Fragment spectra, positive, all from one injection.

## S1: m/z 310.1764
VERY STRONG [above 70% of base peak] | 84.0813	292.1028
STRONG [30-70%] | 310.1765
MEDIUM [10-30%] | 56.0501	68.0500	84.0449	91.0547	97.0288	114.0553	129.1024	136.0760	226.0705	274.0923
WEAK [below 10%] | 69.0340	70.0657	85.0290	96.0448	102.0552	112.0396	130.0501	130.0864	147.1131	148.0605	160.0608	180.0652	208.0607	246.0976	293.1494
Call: Likely formula C15H23N3O4 ([M+H]+, ion C15H24N3O4+). Class: Carboxylic acids and derivatives. Estimated probability 0.87. The spectrum may be mixed. Elutes at 2.9 min. Collision energy 57.
Candidates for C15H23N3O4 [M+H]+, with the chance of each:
H-Lys-Tyr-OH, NCCCCC(N)C(=O)NC(Cc1ccc(O)cc1)C(=O)O: 0.35
tyrosyllysine, NCCCCC(NC(=O)C(N)Cc1ccc(O)cc1)C(=O)O: 0.07
other: 0.58
Peak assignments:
56.0501: C3H6N+
68.0500: C4H6N+
69.0340: C4H5O+
70.0657: C4H8N+
84.0449: C4H6NO+
84.0813: C5H10N+
85.0290: C4H5O2+
91.0547: C7H7+
96.0448: C5H6NO+
97.0288: C5H5O2+
102.0552: C4H8NO2+
112.0396: C5H6NO2+ (loss of C10H18N2O2)
114.0553: C5H8NO2+ (loss of C10H16N2O2)
129.1024: C6H13N2O+ (loss of C9H11NO3)
130.0501: C5H8NO3+ (loss of C10H16N2O)
130.0864: C6H12NO2+ (loss of C9H12N2O2)
136.0760: C8H10NO+ (loss of C7H14N2O3)
147.1131: C6H15N2O2+ (loss of C9H9NO2)
148.0605: C5H10NO4+ (loss of C10H14N2)
160.0608: C6H10NO4+ (loss of C9H14N2)
180.0652: C9H10NO3+ (loss of C6H14N2O)
208.0607: C10H10NO4+ (loss of C5H14N2)
293.1494: C15H21N2O4+ (loss of NH3)
310.1765: C15H24N3O4+ (precursor)

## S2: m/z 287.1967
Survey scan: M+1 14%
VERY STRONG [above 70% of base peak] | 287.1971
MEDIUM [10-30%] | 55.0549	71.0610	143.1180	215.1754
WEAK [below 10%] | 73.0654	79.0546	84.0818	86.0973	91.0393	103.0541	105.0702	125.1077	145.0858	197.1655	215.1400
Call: Ion formula probably C14H27N2O4+. Estimated probability 0.80. Elutes at 1.2 min. Collision energy 57.
Peak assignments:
55.0549: C4H7+
71.0610: C3H7N2+
91.0393: C3H7O3+ (loss of C11H20N2O)
103.0541: C8H7+ (loss of C6H20N2O4)
105.0702: C8H9+ (loss of C6H18N2O4)
125.1077: C7H13N2+ (loss of C7H14O4)
143.1180: C7H15N2O+ (loss of C7H12O3)
145.0858: C7H13O3+ (loss of C7H14N2O)
197.1655: C11H21N2O+ (loss of C3H6O3)
215.1400: C10H19N2O3+ (loss of C4H8O)
215.1754: C11H23N2O2+ (loss of C3H4O2)
287.1971: C14H27N2O4+ (precursor)

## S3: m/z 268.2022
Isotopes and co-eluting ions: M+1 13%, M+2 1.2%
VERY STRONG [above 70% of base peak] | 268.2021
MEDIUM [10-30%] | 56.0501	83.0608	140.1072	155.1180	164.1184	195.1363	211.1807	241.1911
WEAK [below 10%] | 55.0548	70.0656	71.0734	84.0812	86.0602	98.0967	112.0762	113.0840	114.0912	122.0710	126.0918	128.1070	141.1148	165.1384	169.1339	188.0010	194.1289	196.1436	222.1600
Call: Likely formula C12H22N2O2 ([M+CH3CN+H]+, ion C14H26N3O2+). Another ion of the same compound would help confirm this. Estimated probability 0.76. Elutes at 0.4 min. Collision energy 57.
Peak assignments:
55.0548: C4H7+
56.0501: C3H6N+
70.0656: C4H8N+ (loss of C10H18N2O2)
83.0608: C4H7N2+ (loss of C10H19NO2)
84.0812: C5H10N+ (loss of C9H16N2O2)
86.0602: C4H8NO+ (loss of C10H18N2O)
98.0967: C6H12N+ (loss of C8H14N2O2)
112.0762: C6H10NO+ (loss of C8H16N2O)
114.0912: C6H12NO+ (loss of C8H14N2O)
122.0710: C6H8N3+ (loss of C8H18O2)
126.0918: C7H12NO+ (loss of C7H14N2O)
128.1070: C7H14NO+ (loss of C7H12N2O)
140.1072: C8H14NO+ (loss of C6H12N2O)
155.1180: C8H15N2O+ (loss of C6H11NO)
164.1184: C9H14N3+ (loss of C5H12O2)
165.1384: C10H17N2+ (loss of C4H9NO2)
169.1339: C9H17N2O+ (loss of C5H9NO)
194.1289: C10H16N3O+ (loss of C4H10O)
195.1363: C10H17N3O+•
211.1807: C12H23N2O+ (loss of C2H3NO)
222.1600: C12H20N3O+ (loss of C2H6O)
241.1911: C13H25N2O2+ (loss of HCN)
268.2021: C14H26N3O2+ (precursor)

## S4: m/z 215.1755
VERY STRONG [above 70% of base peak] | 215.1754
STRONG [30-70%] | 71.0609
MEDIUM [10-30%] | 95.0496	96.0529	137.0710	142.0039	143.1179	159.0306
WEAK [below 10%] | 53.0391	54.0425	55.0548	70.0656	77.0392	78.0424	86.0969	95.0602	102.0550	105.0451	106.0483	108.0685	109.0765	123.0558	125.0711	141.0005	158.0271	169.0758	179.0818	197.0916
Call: Ion formula probably C11H23N2O2+. Estimated probability 0.69. The spectrum may be mixed. Elutes at 1.4 min. Collision energy 57.
Peak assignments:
53.0391: C4H5+ (loss of C7H18N2O2)
55.0548: C4H7+ (loss of C7H16N2O2)
70.0656: C4H8N+ (loss of C7H15NO2)
71.0609: C3H7N2+ (loss of C8H16O2)
77.0392: C6H5+ (loss of C5H18N2O2)
86.0969: C5H12N+ (loss of C6H11NO2)
95.0496: C6H7O+ (loss of C5H16N2O)
95.0602: C5H7N2+ (loss of C6H16O2)
102.0550: C4H8NO2+ (loss of C7H15N)
109.0765: C6H9N2+ (loss of C5H14O2)
143.1179: C7H15N2O+ (loss of C4H8O)
215.1754: C11H23N2O2+ (precursor)

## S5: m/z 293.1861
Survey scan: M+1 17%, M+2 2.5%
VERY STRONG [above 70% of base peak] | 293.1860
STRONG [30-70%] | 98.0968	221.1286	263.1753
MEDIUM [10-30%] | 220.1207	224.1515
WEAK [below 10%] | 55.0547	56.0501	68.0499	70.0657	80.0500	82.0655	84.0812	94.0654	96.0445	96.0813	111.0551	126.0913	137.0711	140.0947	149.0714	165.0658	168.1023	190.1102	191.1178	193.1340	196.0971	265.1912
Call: Likely formula C16H24N2O3 ([M+H]+, ion C16H25N2O3+). Estimated probability 0.82. Elutes at 0.4 min. Collision energy 57.
Peak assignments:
55.0547: C4H7+
56.0501: C3H6N+
68.0499: C4H6N+
70.0657: C4H8N+
80.0500: C5H6N+
82.0655: C5H8N+
84.0812: C5H10N+
94.0654: C6H8N+ (loss of C10H17NO3)
96.0445: C5H6NO+ (loss of C11H19NO2)
96.0813: C6H10N+ (loss of C10H15NO3)
98.0968: C6H12N+ (loss of C10H13NO3)
111.0551: C5H7N2O+ (loss of C11H18O2)
126.0913: C7H12NO+ (loss of C9H13NO2)
137.0711: C7H9N2O+ (loss of C9H16O2)
149.0714: C8H9N2O+ (loss of C8H16O2)
165.0658: C8H9N2O2+ (loss of C8H16O)
168.1023: C9H14NO2+ (loss of C7H11NO)
191.1178: C11H15N2O+ (loss of C5H10O2)
193.1340: C11H17N2O+ (loss of C5H8O2)
196.0971: C10H14NO3+ (loss of C6H11N)
220.1207: C12H16N2O2+•
221.1286: C12H17N2O2+ (loss of C4H8O)
263.1753: C15H23N2O2+ (loss of CH2O)
265.1912: C15H25N2O2+ (loss of CO)
293.1860: C16H25N2O3+ (precursor)

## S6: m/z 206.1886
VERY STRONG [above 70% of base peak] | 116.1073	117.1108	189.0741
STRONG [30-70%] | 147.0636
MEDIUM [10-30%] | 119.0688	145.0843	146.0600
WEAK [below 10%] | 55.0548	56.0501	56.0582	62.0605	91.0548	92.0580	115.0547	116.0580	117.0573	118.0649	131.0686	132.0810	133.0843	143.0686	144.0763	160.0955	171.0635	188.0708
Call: Small ions: 55.0548 C4H7+. The spectrum may be mixed. Elutes at 2.3 min. Collision energy 57.

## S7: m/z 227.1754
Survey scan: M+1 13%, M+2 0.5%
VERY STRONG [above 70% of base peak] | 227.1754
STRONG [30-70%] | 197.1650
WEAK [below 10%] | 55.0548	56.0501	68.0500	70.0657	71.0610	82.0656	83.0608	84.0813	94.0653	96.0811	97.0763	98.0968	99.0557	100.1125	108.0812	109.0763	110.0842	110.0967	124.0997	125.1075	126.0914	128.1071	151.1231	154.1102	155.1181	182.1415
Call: Likely formula C12H22N2O2 ([M+H]+, ion C12H23N2O2+). Estimated probability 0.86. Elutes at 0.4 min. Collision energy 57.
Peak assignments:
55.0548: C4H7+ (loss of C8H16N2O2)
56.0501: C3H6N+ (loss of C9H17NO2)
68.0500: C4H6N+ (loss of C8H17NO2)
70.0657: C4H8N+ (loss of C8H15NO2)
82.0656: C5H8N+ (loss of C7H15NO2)
83.0608: C4H7N2+ (loss of C8H16O2)
84.0813: C5H10N+ (loss of C7H13NO2)
96.0811: C6H10N+ (loss of C6H13NO2)
98.0968: C6H12N+ (loss of C6H11NO2)
99.0557: C4H7N2O+ (loss of C8H16O)
126.0914: C7H12NO+ (loss of C5H11NO)
128.1071: C7H14NO+ (loss of C5H9NO)
151.1231: C9H15N2+ (loss of C3H8O2)
155.1181: C8H15N2O+ (loss of C4H8O)
197.1650: C11H21N2O+ (loss of CH2O)
227.1754: C12H23N2O2+ (precursor)

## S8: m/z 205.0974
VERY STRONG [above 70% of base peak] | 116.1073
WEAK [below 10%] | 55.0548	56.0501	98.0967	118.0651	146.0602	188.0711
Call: Ion formula probably C11H13N2O2+. Much of the strong signal is not assigned to this ion. The spectrum may be mixed. Elutes at 2.3 min. Collision energy 57.

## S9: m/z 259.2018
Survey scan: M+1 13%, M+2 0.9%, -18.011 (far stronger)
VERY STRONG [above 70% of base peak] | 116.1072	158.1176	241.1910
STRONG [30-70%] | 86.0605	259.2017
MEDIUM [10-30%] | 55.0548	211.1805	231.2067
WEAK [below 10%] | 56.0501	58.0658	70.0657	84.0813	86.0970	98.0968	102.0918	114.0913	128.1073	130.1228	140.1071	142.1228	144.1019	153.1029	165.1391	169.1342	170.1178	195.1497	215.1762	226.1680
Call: Ion formula probably C13H27N2O3+. Class: Carboxylic acids and derivatives. Estimated probability 0.88. Elutes at 0.4 min. Collision energy 57.
Peak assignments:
55.0548: C4H7+
56.0501: C3H6N+
58.0658: C3H8N+
86.0605: C4H8NO+ (loss of C9H19NO2)
98.0968: C6H12N+ (loss of C7H15NO3)
102.0918: C5H12NO+ (loss of C8H15NO2)
116.1072: C6H14NO+ (loss of C7H13NO2)
144.1019: C7H14NO2+ (loss of C6H13NO)
158.1176: C8H16NO2+ (loss of C5H11NO)
170.1178: C9H16NO2+ (loss of C4H11NO)
211.1805: C12H23N2O+ (loss of CH4O2)
231.2067: C12H27N2O2+ (loss of CO)
241.1910: C13H25N2O2+ (loss of H2O)
259.2017: C13H27N2O3+ (precursor)

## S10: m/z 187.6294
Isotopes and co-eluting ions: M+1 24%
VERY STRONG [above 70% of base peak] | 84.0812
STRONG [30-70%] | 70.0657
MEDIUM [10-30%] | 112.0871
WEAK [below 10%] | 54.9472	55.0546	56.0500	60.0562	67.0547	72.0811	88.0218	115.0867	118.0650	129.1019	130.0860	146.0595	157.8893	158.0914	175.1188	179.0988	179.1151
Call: No confident match or formula. Elutes at 3.1 min. Collision energy 57.

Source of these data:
Acquired on: Thermo Q Exactive HF hybrid Orbitrap
Dose: 20 µM
Run type: medium control
Material: bacterial growth medium
Medium: Brain Heart Infusion
Run details: sample source: bacterial growth media; factor: Ethambutol
Title: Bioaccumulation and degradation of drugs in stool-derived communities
